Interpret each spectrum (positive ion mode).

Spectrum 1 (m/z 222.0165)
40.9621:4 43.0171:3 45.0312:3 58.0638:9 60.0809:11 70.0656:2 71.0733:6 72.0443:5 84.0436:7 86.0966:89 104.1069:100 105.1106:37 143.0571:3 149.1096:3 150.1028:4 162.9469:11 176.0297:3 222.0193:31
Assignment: Small ions: 84.0436 C4H6NO+. No formula scored well. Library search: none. tR 1.1 min.

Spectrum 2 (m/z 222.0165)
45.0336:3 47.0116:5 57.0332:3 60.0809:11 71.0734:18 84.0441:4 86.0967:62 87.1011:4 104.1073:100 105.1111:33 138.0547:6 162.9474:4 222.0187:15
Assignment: No formula scored well. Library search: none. tR 1.1 min.

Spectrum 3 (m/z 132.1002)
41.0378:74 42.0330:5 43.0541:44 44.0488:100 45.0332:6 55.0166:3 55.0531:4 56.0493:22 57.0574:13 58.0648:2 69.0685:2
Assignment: C6H14NO2+; most likely C6H13NO2 as [M+H]+. No structure assigned. tR 1.2 min.
Possible structures for C6H13NO2 [M+H]+ (probability): 0.15 Leucine, CC(C)CC(N)C(=O)O; 0.06 Norleucine, CCCCC(N)C(=O)O; 0.79 something else
Assigned peaks: 41.0378 C3H5+ loss of C3H9NO2; 42.0330 C2H4N+ loss of C4H10O2; 43.0541 C3H7+ loss of C3H7NO2; 44.0488 C2H6N+ loss of C4H8O2; 45.0332 C2H5O+ loss of C4H9NO; 56.0493 C3H6N+ loss of C3H8O2

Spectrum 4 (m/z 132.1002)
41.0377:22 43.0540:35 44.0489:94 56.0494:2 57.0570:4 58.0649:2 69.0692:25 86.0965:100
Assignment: Losses from the precursor: C3H9NO2 to 41.0377. Small ions: 86.0965 C5H12N+, 69.0692 C5H9+, 44.0489 C2H6N+, 43.0540 C3H7+, 41.0377 C3H5+. Often a marker: 86.0965 (leucine or isoleucine immonium); isomers are possible. No formula scored well. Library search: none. tR 1.2 min.

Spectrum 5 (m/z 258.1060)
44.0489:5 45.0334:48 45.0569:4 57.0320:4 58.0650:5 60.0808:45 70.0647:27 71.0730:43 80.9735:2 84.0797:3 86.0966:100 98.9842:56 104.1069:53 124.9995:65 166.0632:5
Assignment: Small ions: 104.1069 C5H14NO+, 70.0647 C4H8N+, 60.0808 C3H10N+, 45.0334 C2H5O+. Often a marker: 104.1069 (choline), 70.0647 (proline immonium); isomers are possible. No formula scored well. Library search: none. tR 1.2 min.

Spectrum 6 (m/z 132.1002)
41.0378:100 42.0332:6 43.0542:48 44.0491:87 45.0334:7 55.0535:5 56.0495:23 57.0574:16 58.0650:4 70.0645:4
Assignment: C6H14NO2+; most likely C6H13NO2 as [M+H]+. No structure assigned. tR 1.2 min.
Possible structures for C6H13NO2 [M+H]+ (probability): 0.15 Leucine, CC(C)CC(N)C(=O)O; 0.06 Norleucine, CCCCC(N)C(=O)O; 0.79 something else
Assigned peaks: 41.0378 C3H5+ loss of C3H9NO2; 42.0332 C2H4N+ loss of C4H10O2; 43.0542 C3H7+ loss of C3H7NO2; 44.0491 C2H6N+ loss of C4H8O2; 45.0334 C2H5O+ loss of C4H9NO; 55.0535 C4H7+ loss of C2H7NO2; 56.0495 C3H6N+ loss of C3H8O2

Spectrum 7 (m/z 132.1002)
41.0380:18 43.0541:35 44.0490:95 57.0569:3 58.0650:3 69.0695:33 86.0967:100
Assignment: Losses from the precursor: C3H9NO2 to 41.0380. Small ions: 86.0967 C5H12N+, 69.0695 C5H9+, 44.0490 C2H6N+, 43.0541 C3H7+, 41.0380 C3H5+. Often a marker: 86.0967 (leucine or isoleucine immonium); isomers are possible. No formula scored well. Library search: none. tR 1.2 min.

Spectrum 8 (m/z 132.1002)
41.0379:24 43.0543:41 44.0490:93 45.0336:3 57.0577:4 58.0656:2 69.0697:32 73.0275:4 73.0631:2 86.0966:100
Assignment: Losses from the precursor: C3H9NO2 to 41.0379. Small ions: 86.0966 C5H12N+, 69.0697 C5H9+, 44.0490 C2H6N+, 43.0543 C3H7+, 41.0379 C3H5+. Often a marker: 86.0966 (leucine or isoleucine immonium); isomers are possible. No formula scored well. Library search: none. tR 1.2 min.

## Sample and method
Species: Penicillium atrosanguineum
Acquired on: 6545 Q-TOF LC/MS
Preparation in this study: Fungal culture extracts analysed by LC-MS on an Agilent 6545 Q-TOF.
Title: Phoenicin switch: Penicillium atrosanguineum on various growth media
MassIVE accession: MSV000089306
